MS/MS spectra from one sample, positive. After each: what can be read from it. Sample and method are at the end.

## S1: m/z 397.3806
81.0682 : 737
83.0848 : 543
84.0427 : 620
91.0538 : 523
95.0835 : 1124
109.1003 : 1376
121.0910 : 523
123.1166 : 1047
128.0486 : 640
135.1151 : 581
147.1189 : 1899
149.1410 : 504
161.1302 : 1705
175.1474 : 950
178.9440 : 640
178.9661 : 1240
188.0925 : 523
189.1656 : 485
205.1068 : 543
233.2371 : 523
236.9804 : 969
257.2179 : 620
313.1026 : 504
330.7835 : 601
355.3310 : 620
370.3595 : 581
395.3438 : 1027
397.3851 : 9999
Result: Losses from the precursor: C3H6 to 355.3310. Fragments with one fitting formula: 128.0486 C9H6N+, 123.1166 C9H15+, 109.1003 C8H13+, 91.0538 C7H7+, 83.0848 C6H11+. Possible markers: 91.0538 (benzyl or tropylium). No formula scored well. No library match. Elutes at 667 s.

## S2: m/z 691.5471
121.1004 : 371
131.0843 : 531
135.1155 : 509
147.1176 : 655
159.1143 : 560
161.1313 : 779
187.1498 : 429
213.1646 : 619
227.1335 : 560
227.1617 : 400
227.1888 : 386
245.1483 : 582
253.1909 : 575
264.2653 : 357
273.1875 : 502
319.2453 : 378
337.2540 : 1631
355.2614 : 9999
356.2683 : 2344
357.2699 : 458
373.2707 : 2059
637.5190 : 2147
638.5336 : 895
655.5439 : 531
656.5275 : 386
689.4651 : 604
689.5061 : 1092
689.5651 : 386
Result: Likely formula C42H74O7 ([M+H]+, ion C42H75O7+). Estimated probability 0.83. Elutes at 672 s.
Fragment ions: 637.5190 = C42H69O4+ (3 H2O lost); 373.2707 = C24H37O3+; 356.2683 = C24H36O2+•; 355.2614 = C24H35O2+; 227.1617 = C13H23O3+; 161.1313 = C12H17+; 135.1155 = C10H15+; 131.0843 = C10H11+
Candidates for C42H74O7 [M+H]+, with the chance of each: CCCCCCC(O)CCCCCCCCCCC(=O)OC1CCC2(C)C(C1)CC(O)C1C2CC(O)C2(C)C(C(C)CCC(=O)O)CCC12 (in silico): 0.13; CC(CCC(=O)OCCCCCCCCCCCCCCCCCC(=O)O)C1CCC2C3C(O)CC4CC(O)CCC4(C)C3CC(O)C12C (in silico): 0.06; something else: 0.81

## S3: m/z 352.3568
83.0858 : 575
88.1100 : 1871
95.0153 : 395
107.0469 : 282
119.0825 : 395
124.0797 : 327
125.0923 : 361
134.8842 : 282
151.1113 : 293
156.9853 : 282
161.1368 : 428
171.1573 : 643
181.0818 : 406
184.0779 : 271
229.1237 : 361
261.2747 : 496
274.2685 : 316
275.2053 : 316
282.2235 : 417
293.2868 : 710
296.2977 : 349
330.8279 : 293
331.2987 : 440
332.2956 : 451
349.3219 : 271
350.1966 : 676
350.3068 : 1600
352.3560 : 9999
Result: Tentative composition C23H46NO+. Elutes at 671 s.

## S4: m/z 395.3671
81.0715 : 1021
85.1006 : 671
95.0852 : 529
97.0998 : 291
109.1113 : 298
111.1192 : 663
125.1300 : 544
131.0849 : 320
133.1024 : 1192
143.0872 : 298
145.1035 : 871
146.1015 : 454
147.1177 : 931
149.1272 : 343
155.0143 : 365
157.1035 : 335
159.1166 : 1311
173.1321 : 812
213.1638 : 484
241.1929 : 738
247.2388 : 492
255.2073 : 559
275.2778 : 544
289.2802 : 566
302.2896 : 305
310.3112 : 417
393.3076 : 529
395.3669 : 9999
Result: Tentative composition C29H47+. Elutes at 677 s.

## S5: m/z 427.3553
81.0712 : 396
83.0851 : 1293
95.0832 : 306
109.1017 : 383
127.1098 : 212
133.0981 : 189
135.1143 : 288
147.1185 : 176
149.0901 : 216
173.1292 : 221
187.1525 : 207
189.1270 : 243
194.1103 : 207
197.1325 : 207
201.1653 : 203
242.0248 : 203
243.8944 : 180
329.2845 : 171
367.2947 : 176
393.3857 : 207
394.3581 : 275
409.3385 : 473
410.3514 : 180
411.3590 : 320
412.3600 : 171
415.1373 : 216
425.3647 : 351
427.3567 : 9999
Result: Tentative composition C29H47O2+. Elutes at 679 s.

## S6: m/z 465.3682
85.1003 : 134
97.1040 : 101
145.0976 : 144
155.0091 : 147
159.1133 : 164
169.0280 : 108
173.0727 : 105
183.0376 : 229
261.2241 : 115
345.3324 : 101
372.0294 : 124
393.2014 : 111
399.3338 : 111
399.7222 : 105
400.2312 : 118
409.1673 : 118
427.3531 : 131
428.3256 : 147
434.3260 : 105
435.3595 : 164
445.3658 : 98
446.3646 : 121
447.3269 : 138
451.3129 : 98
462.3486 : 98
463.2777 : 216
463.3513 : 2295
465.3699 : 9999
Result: Ion formula C30H50NaO2+; adduct and structure open. Another ion of the same compound would help confirm this. Elutes at 673 s.

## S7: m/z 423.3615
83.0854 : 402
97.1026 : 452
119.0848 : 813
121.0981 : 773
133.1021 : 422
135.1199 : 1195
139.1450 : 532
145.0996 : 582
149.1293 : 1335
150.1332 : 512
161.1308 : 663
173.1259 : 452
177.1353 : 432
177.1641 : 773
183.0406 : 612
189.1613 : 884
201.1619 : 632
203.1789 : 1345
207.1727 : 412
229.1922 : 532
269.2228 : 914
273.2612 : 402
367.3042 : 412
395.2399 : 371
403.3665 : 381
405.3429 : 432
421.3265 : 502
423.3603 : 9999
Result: Ion formula C30H47O+; adduct and structure open. Elutes at 679 s.

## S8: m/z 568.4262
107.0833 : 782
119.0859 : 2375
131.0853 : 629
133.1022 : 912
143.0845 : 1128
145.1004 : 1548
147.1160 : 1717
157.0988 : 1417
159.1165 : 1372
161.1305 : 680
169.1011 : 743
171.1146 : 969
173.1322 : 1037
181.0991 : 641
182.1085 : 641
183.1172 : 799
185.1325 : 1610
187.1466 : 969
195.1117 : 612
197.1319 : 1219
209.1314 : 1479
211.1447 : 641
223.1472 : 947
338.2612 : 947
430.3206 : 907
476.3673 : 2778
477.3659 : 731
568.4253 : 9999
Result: Fragments with one fitting formula: 173.1322 C13H17+, 169.1011 C13H13+, 159.1165 C12H15+, 147.1160 C11H15+, 145.1004 C11H13+, 143.0845 C11H11+, 131.0853 C10H11+, 119.0859 C9H11+. No formula scored well. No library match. Elutes at 674 s.

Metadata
Organism or sample type: Mus musculus
Acquired on: Bruker impact HD (Q-TOF)
Preparation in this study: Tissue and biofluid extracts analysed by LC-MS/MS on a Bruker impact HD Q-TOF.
Sample metadata: material: feces; treatment: saline (vehicle control); time: embryonic day 17.5
Project: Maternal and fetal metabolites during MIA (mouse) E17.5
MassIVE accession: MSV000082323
